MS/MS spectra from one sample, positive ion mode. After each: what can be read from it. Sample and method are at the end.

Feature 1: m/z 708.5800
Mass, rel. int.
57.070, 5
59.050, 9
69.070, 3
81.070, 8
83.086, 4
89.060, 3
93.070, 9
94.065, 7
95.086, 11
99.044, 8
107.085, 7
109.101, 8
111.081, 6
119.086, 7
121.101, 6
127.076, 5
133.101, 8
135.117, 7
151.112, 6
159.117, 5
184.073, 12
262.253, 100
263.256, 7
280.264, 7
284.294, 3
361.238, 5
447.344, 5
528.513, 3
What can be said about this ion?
Tentative composition C42H78NO7+. Another ion of the same compound would help confirm this. RT = 6.9 min.
Assigned peaks: 57.070 C4H9+ | 59.050 C3H7O+ | 81.070 C6H9+ | 83.086 C6H11+ | 93.070 C7H9+ | 94.065 C6H8N+ | 95.086 C7H11+ | 99.044 C5H7O2+ | 107.085 C8H11+ | 109.101 C8H13+ | 111.081 C7H11O+ | 119.086 C9H11+ | 127.076 C7H11O2+ | 135.117 C10H15+ | 151.112 C10H15O+ | 159.117 C12H15+ | 184.073 C9H12O4+• | 262.253 C18H32N+ | 280.264 C18H34NO+ | 361.238 C22H33O4+

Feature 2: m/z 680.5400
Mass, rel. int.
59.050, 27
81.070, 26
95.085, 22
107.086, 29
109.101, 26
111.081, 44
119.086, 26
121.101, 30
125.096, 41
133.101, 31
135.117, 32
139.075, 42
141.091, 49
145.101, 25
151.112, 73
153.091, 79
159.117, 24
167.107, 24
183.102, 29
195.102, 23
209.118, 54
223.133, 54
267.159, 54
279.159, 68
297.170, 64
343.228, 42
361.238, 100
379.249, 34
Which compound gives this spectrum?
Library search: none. Tentative formulas, best first: C35H74N3O9+ (96% of fragment height). By mass alone: 159.117 C12H15+, 151.112 C10H15O+, 145.101 C11H13+, 141.091 C8H13O2+, 135.117 C10H15+, 119.086 C9H11+, 111.081 C7H11O+, 109.101 C8H13+, 107.086 C8H11+, 95.085 C7H11+, 81.070 C6H9+, 59.050 C3H7O+. RT = 7.0 min

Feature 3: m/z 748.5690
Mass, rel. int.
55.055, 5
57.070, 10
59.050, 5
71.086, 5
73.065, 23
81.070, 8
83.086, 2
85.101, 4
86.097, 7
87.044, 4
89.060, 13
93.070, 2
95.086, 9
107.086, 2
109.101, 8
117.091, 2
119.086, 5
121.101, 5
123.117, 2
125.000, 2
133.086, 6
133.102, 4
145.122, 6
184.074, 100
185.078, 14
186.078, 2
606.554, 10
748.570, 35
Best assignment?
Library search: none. Tentative formulas, best first: C42H79NNaO8+ (100% of fragment height). By mass alone: 109.101 C8H13+, 95.086 C7H11+, 89.060 C4H9O2+, 86.097 C5H12N+, 81.070 C6H9+, 73.065 C4H9O+, 71.086 C5H11+, 59.050 C3H7O+, 57.070 C4H9+. RT = 6.9 min

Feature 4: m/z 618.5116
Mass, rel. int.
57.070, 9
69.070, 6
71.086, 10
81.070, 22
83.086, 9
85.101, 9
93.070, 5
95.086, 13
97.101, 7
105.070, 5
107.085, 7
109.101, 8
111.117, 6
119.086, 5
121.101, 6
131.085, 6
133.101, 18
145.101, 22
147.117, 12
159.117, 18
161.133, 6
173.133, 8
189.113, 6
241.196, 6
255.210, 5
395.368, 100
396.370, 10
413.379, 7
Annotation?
Ion C38H68NO5+, likely [M+NH4]+ of C38H64O5; structure open. RT = 6.9 min.
Assigned peaks: 57.070 C4H9+ | 69.070 C5H9+ | 71.086 C5H11+ | 81.070 C6H9+ | 83.086 C6H11+ | 85.101 C6H13+ | 93.070 C7H9+ | 95.086 C7H11+ | 97.101 C7H13+ | 105.070 C8H9+ | 107.085 C8H11+ | 109.101 C8H13+ | 111.117 C8H15+ | 119.086 C9H11+ | 131.085 C10H11+ | 145.101 C11H13+ | 147.117 C11H15+ | 159.117 C12H15+ | 161.133 C12H17+ | 173.133 C13H17+ | 189.113 C9H17O4+ | 241.196 C18H25+ | 255.210 C19H27+ | 395.368 C29H47+ | 413.379 C29H49O+

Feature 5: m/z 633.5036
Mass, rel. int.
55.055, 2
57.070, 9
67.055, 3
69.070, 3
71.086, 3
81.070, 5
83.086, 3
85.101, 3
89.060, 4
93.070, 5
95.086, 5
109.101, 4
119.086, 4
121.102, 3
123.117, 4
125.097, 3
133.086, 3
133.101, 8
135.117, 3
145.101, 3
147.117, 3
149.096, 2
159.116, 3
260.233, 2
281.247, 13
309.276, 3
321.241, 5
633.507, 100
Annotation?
Tentative composition C37H70NaO6+. Another ion of the same compound would help confirm this. RT = 7.0 min.
Assigned peaks: 55.055 C4H7+ | 57.070 C4H9+ | 67.055 C5H7+ | 69.070 C5H9+ | 71.086 C5H11+ | 81.070 C6H9+ | 83.086 C6H11+ | 85.101 C6H13+ | 93.070 C7H9+ | 95.086 C7H11+ | 109.101 C8H13+ | 119.086 C9H11+ | 123.117 C9H15+ | 125.097 C8H13O+ | 135.117 C10H15+ | 145.101 C11H13+ | 147.117 C11H15+ | 149.096 C10H13O+ | 159.116 C12H15+ | 281.247 C18H33O2+ | 309.276 C18H38NaO2+ | 321.241 C18H34NaO3+ | 633.507 C37H70NaO6+ (precursor)

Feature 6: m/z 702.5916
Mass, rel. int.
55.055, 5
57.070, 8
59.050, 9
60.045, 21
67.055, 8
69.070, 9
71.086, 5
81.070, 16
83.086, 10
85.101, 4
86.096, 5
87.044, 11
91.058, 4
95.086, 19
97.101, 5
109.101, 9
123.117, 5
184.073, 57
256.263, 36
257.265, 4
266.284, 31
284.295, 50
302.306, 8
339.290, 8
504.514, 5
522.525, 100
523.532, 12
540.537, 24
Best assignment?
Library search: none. No confident formula. Losses from the precursor: C6H10O5 to 540.537. By mass alone: 109.101 C8H13+, 95.086 C7H11+, 87.044 C4H7O2+, 83.086 C6H11+, 81.070 C6H9+, 69.070 C5H9+, 67.055 C5H7+, 60.045 C2H6NO+, 59.050 C3H7O+, 57.070 C4H9+. RT = 6.9 min

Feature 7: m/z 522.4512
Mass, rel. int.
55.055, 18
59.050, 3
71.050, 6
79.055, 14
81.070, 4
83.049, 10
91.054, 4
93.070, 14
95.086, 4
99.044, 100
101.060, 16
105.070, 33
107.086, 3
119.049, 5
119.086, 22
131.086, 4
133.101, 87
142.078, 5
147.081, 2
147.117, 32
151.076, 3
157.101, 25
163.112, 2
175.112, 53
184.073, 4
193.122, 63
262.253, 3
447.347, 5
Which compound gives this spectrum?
Tentative composition C32H60NO4+. Another ion of the same compound would help confirm this. RT = 6.9 min.
Assigned peaks: 55.055 C4H7+ | 71.050 C4H7O+ | 79.055 C6H7+ | 81.070 C6H9+ | 83.049 C5H7O+ | 93.070 C7H9+ | 95.086 C7H11+ | 99.044 C5H7O2+ | 101.060 C5H9O2+ | 105.070 C8H9+ | 119.049 C8H7O+ | 119.086 C9H11+ | 147.117 C11H15+ | 157.101 C12H13+ | 175.112 C12H15O+ | 193.122 C12H17O2+

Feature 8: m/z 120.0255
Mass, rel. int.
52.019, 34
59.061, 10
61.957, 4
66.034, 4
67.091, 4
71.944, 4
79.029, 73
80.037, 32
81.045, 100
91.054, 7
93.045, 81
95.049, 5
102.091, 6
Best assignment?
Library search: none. No confident formula. RT = 7.0 min

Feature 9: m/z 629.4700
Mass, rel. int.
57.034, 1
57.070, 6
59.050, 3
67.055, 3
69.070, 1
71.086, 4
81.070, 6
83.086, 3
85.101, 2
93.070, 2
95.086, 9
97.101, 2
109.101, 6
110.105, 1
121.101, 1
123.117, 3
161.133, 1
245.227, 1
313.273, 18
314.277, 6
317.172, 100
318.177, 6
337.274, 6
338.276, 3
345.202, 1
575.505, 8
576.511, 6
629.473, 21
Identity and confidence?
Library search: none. No confident formula. By mass alone: 109.101 C8H13+, 95.086 C7H11+, 81.070 C6H9+, 57.070 C4H9+. RT = 7.0 min

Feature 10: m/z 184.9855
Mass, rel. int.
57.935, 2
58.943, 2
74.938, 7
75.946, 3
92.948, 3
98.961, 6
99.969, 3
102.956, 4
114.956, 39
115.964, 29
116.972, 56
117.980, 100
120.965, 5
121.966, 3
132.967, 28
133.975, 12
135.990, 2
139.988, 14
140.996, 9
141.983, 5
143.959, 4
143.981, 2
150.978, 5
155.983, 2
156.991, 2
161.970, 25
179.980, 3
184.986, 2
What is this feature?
Reads as inorganic or metal-containing ion. RT = 6.9 min

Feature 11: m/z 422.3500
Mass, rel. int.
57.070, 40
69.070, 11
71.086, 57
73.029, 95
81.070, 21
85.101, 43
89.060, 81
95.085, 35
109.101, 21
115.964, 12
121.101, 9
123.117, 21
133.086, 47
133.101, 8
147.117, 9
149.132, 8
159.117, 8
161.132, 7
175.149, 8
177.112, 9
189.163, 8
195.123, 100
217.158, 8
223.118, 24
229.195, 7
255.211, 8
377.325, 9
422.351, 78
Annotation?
Ion C22H48NO6+, likely [M+NH4]+ of C22H44O6; structure open. RT = 6.9 min.
Assigned peaks: 57.070 C4H9+ | 69.070 C5H9+ | 71.086 C5H11+ | 73.029 C3H5O2+ | 81.070 C6H9+ | 85.101 C6H13+ | 95.085 C7H11+ | 109.101 C8H13+ | 123.117 C9H15+ | 147.117 C11H15+ | 149.132 C11H17+ | 159.117 C12H15+ | 175.149 C13H19+ | 189.163 C14H21+ | 195.123 C8H19O5+ | 217.158 C15H21O+ | 223.118 C9H19O6+ | 229.195 C17H25+ | 377.325 C21H45O5+ (CH3NO lost) | 422.351 C22H48NO6+ (precursor)
Chance of each structure for C22H44O6 [M+NH4]+: CCCCCCCCCCCCCOCCOCCOCCOCCOC=O (in silico) (20%) | not listed (80%)

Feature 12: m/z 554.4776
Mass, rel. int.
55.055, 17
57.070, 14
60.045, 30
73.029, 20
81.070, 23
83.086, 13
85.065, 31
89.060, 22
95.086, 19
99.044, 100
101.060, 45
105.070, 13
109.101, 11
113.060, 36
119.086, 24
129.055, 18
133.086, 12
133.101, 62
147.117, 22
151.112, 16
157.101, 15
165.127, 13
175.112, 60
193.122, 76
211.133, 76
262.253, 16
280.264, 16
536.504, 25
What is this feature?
[M+H]+ of C33H63NO5; a weak lead is CC(C)CCCCCCCCCCCC(=O)OC(CCCCCCCCCCC(C)C)CC(=O)NCC(=O)O or something close to it. This scan alone may not settle the call. RT = 6.9 min.
Assigned peaks: 55.055 C4H7+ | 57.070 C4H9+ | 60.045 C2H6NO+ | 73.029 C3H5O2+ | 81.070 C6H9+ | 83.086 C6H11+ | 85.065 C5H9O+ | 95.086 C7H11+ | 99.044 C5H7O2+ | 101.060 C5H9O2+ | 105.070 C8H9+ | 109.101 C8H13+ | 113.060 C6H9O2+ | 119.086 C9H11+ | 129.055 C6H9O3+ | 147.117 C11H15+ | 151.112 C10H15O+ | 157.101 C12H13+ | 165.127 C11H17O+ | 175.112 C12H15O+ | 193.122 C12H17O2+ | 211.133 C12H19O3+ | 262.253 C18H32N+ | 280.264 C18H34NO+
Chance of each structure for C33H63NO5 [M+H]+: Topostin B-553, CCCCCCCCCCCCCC(CC(=O)NCC(=O)O)OC(=O)CCCCCCCCCCCC(C)C (12%) | CC(C)CCCCCCCCCCCC(=O)OC(CCCCCCCCCCC(C)C)CC(=O)NCC(=O)O (10%) | not listed (78%)

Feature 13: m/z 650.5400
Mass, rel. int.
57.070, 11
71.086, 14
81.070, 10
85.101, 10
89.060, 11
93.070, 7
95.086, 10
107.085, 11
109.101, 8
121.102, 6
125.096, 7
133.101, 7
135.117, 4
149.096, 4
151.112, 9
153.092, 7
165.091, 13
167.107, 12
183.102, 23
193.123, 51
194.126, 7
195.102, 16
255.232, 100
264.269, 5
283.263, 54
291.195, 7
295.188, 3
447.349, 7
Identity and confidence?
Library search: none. No confident formula. By mass alone: 167.107 C10H15O2+, 151.112 C10H15O+, 125.096 C8H13O+, 109.101 C8H13+, 107.085 C8H11+, 95.086 C7H11+, 93.070 C7H9+, 89.060 C4H9O2+, 85.101 C6H13+, 81.070 C6H9+, 71.086 C5H11+, 57.070 C4H9+. RT = 6.9 min

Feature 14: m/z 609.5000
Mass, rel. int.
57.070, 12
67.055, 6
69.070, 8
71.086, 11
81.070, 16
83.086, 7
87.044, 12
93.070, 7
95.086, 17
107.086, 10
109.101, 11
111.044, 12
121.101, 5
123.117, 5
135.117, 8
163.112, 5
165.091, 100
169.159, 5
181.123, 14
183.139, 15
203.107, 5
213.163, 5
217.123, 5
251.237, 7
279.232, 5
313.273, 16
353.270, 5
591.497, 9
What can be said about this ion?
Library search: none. Tentative formulas, best first: C39H65N2O3+ (96% of fragment height); C37H70O4P+ (96% of fragment height). By mass alone: 135.117 C10H15+, 123.117 C9H15+, 111.044 C6H7O2+, 109.101 C8H13+, 107.086 C8H11+, 95.086 C7H11+, 93.070 C7H9+, 87.044 C4H7O2+, 83.086 C6H11+, 81.070 C6H9+, 71.086 C5H11+, 69.070 C5H9+, 67.055 C5H7+, 57.070 C4H9+. RT = 7.0 min

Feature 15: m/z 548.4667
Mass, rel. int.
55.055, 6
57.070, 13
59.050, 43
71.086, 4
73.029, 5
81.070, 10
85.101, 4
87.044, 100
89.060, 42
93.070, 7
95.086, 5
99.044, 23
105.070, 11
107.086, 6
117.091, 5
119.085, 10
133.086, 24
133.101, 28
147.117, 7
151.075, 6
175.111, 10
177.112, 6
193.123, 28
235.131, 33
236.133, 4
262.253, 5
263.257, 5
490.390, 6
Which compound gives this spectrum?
Tentative composition C34H62NO4+. RT = 6.9 min.
Assigned peaks: 55.055 C4H7+ | 57.070 C4H9+ | 59.050 C3H7O+ | 71.086 C5H11+ | 73.029 C3H5O2+ | 81.070 C6H9+ | 85.101 C6H13+ | 87.044 C4H7O2+ | 93.070 C7H9+ | 95.086 C7H11+ | 99.044 C5H7O2+ | 105.070 C8H9+ | 107.086 C8H11+ | 117.091 C6H13O2+ | 119.085 C9H11+ | 147.117 C11H15+ | 151.075 C9H11O2+ | 175.111 C12H15O+ | 193.123 C12H17O2+ | 262.253 C18H32N+ | 490.390 C30H52NO4+ (C4H10 lost)

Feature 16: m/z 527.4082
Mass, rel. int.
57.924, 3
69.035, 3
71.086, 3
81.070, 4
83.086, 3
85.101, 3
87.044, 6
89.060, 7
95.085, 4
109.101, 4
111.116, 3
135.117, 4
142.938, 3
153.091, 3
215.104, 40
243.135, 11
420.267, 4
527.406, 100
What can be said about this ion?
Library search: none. No confident formula. By mass alone: 135.117 C10H15+, 111.116 C8H15+, 109.101 C8H13+, 95.085 C7H11+, 89.060 C4H9O2+, 87.044 C4H7O2+, 85.101 C6H13+, 83.086 C6H11+, 81.070 C6H9+, 71.086 C5H11+. Often a marker: 89.060 (polyethylene glycol unit); isomers are possible. RT = 7.0 min

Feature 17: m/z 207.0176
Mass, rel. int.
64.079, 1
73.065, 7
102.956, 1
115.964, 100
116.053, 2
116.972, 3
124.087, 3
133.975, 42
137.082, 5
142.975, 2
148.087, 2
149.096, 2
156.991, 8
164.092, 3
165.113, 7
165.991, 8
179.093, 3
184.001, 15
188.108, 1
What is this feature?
Reads as inorganic or metal-containing ion. This scan alone may not settle the call. RT = 7.0 min

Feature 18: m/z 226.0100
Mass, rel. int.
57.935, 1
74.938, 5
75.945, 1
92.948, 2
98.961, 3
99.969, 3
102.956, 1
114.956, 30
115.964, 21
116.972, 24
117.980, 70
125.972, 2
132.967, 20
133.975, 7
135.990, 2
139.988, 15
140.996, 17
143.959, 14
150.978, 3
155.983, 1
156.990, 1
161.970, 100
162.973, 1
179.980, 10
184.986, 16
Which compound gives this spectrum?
Reads as inorganic or metal-containing ion. RT = 7.0 min

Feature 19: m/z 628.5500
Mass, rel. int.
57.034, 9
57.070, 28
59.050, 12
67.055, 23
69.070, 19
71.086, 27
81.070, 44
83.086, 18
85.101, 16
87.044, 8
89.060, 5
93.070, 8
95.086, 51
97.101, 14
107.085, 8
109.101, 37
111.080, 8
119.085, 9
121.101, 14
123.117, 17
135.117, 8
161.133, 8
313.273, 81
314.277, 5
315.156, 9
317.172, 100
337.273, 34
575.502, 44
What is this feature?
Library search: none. No confident formula. By mass alone: 161.133 C12H17+, 135.117 C10H15+, 123.117 C9H15+, 119.085 C9H11+, 109.101 C8H13+, 107.085 C8H11+, 97.101 C7H13+, 95.086 C7H11+, 93.070 C7H9+, 89.060 C4H9O2+, 87.044 C4H7O2+, 85.101 C6H13+, 83.086 C6H11+, 81.070 C6H9+, 71.086 C5H11+, 69.070 C5H9+, 67.055 C5H7+, 59.050 C3H7O+, 57.070 C4H9+, 57.034 C3H5O+. RT = 7.0 min

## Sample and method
Species: Homo sapiens
Mass spectrometer: Q Exactive
Preparation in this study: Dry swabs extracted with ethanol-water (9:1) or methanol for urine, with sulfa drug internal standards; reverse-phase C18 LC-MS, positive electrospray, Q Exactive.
Sample metadata: method: C18 positive ESI, Q Exactive; material: oral cavity; extract: ethanol-water (9:1); clinical group: healthy
Data set: Amerindians UrbanizationGradient
